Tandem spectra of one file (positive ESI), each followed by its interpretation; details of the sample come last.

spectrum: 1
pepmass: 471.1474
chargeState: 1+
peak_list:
  - [97.0284, 5, "C5H5O2+"]
  - [123.0439, 27, "C7H7O2+"]
  - [139.0387, 35, "C7H7O3+"]
  - [140.0677, 10]
  - [165.0548, 8, "C9H9O3+"]
  - [225.1110, 50]
  - [241.1397, 6, "C11H22NaO4+"]
  - [269.1365, 9]
  - [291.0864, 24, "C13H16NaO6+"]
  - [471.1458, 100, "C19H28NaO12+ (precursor)"]
Interpretation: Tentative composition C19H28NaO12+. Retention time: 85 s.

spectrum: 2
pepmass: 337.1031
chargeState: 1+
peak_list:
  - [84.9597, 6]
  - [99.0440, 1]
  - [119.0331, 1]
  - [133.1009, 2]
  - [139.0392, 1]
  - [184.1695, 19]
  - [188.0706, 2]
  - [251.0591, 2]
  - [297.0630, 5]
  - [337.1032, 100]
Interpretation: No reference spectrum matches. Formula: undetermined. Low-mass fragments fit 133.1009 C10H13+. Retention time: 84 s.

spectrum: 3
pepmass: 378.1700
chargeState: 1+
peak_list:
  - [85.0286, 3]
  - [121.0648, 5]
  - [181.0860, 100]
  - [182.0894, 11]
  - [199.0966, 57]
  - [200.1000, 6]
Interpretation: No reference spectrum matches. Candidate ion formulas, none certain: C15H28N3O6S+, score 0.10. Retention time: 87 s.

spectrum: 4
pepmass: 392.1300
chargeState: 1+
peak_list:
  - [57.0704, 11, "C4H9+"]
  - [71.0858, 14, "C5H11+"]
  - [123.0441, 19, "C7H7O2+"]
  - [139.0389, 11, "C7H7O3+"]
  - [149.0235, 100, "C8H5O3+"]
  - [150.0271, 11]
  - [151.0391, 72, "C8H7O3+"]
  - [167.0346, 10, "C8H7O4+"]
  - [303.0859, 100, "C16H15O6+"]
  - [304.0889, 15]
Interpretation: C19H22NO8+; most likely C19H18O8 as [M+NH4]+. No structure assigned. Retention time: 87 s.

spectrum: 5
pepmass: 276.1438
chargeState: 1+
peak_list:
  - [73.0287, 9, "C3H5O2+"]
  - [84.0809, 84, "C5H10N+"]
  - [85.0842, 5]
  - [101.0598, 8, "C5H9O2+"]
  - [102.0913, 26, "C5H12NO+"]
  - [130.0863, 76, "C6H12NO2+"]
  - [131.0898, 5]
  - [230.1387, 100, "C11H20NO4+"]
  - [231.1421, 14]
  - [276.1443, 12, "C12H22NO6+ (precursor)"]
Interpretation: C12H22NO6+; most likely C12H21NO6 as [M+H]+. No structure assigned. Likely class: Carboxylic acids and derivatives. Retention time: 86 s.

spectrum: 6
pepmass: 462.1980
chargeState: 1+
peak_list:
  - [69.0339, 7, "C4H5O+"]
  - [81.0337, 7, "C5H5O+"]
  - [129.0546, 23, "C6H9O3+"]
  - [133.0649, 100, "C9H9O+"]
  - [134.0682, 10]
  - [139.0389, 14, "C7H7O3+"]
  - [167.0705, 9, "C9H11O3+"]
  - [205.0864, 7, "C12H13O3+"]
  - [235.0970, 8, "C13H15O4+"]
  - [265.1066, 8, "C14H17O5+"]
Interpretation: C20H32NO11+; most likely C20H28O11 as [M+NH4]+. No structure assigned. A better scan would help confirm this. Retention time: 87 s.

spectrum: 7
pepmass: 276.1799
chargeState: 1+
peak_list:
  - [73.0287, 10, "C3H5O2+"]
  - [84.0810, 88, "C5H10N+"]
  - [101.0598, 9, "C5H9O2+"]
  - [102.0914, 30, "C5H12NO+"]
  - [130.0863, 81, "C6H12NO2+"]
  - [131.0901, 6]
  - [230.1389, 100, "C11H20NO4+"]
  - [231.1422, 14]
  - [235.0942, 10]
  - [241.1074, 6]
Interpretation: Composition C13H26NO5+; not identified further. A better scan would help confirm this. Retention time: 85 s.

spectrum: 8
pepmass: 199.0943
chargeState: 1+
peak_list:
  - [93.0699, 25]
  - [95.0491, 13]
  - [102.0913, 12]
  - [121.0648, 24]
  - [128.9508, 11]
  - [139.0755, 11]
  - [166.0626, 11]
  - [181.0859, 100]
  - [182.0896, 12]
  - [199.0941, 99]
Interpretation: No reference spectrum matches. Formula: undetermined. Retention time: 87 s.

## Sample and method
Organism: Homo sapiens
MS platform: Q Exactive
Study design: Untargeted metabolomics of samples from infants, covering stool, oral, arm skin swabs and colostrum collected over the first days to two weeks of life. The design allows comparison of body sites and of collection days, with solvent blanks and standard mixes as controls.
This injection: material: arm skin swab; method: C18 reverse phase, positive ESI, Q Exactive; extract: ethanol-water (9:1)
